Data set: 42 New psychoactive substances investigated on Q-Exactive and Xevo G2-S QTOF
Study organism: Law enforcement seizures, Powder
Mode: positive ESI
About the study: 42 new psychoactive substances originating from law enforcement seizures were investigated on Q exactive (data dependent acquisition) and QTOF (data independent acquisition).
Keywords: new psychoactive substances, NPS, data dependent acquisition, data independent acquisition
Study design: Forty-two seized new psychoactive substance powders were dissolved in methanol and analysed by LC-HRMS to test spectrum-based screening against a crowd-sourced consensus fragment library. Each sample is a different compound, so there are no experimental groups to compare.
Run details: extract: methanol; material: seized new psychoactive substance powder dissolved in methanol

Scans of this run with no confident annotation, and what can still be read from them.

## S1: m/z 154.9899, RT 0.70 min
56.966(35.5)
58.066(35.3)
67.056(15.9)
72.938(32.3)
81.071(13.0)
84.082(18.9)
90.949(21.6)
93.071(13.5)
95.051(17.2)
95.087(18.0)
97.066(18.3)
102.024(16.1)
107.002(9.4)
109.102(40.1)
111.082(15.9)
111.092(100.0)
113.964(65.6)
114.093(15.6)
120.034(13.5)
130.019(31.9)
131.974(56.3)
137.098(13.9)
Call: No formula scored well. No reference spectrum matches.

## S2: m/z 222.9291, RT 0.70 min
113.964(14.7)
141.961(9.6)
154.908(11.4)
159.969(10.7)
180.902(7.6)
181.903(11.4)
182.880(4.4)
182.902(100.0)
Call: Reads as inorganic or metal-containing ion. (p = 0.80)

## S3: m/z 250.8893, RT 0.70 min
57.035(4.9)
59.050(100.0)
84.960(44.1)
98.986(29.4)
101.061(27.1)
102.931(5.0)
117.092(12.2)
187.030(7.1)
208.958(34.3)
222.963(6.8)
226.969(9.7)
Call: No formula scored well. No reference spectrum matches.

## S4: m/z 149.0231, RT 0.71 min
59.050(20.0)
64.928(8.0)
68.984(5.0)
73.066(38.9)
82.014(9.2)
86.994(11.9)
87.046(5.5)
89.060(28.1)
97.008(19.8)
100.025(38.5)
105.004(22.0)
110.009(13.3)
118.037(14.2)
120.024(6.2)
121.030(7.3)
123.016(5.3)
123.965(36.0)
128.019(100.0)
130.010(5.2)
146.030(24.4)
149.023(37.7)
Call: Best ion formula, uncertain: C8H5O3+. This spectrum alone may not be enough to confirm it. Much of the strong signal is not assigned to this ion.

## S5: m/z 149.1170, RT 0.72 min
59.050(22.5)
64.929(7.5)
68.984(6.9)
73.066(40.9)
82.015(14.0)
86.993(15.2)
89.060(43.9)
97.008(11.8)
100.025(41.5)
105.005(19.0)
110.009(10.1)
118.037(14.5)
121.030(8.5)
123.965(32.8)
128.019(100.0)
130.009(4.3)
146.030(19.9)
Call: Likely formula C7H16O3 ([M+H]+, ion C7H17O3+). Much of the strong signal is not assigned to this ion.

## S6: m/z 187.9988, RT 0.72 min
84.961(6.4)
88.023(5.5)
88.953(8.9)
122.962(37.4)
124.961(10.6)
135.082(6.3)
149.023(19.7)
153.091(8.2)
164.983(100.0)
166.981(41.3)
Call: Reads as inorganic or metal-containing ion. (p = 0.80)

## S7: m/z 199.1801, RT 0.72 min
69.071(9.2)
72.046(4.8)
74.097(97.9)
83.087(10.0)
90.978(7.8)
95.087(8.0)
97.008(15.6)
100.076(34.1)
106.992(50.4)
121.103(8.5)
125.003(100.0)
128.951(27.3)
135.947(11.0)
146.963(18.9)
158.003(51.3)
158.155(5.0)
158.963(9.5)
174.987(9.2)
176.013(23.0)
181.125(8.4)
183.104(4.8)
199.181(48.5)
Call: Likely formula C11H22N2O ([M+H]+, ion C11H23N2O+). Much of the strong signal is not assigned to this ion.

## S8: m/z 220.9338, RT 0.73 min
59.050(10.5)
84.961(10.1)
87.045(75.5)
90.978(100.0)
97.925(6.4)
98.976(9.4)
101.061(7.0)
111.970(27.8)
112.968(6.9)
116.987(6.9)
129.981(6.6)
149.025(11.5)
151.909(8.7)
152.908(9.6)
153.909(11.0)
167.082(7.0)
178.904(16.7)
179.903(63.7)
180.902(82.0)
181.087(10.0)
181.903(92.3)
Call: Reads as inorganic or metal-containing ion. (p = 0.80)
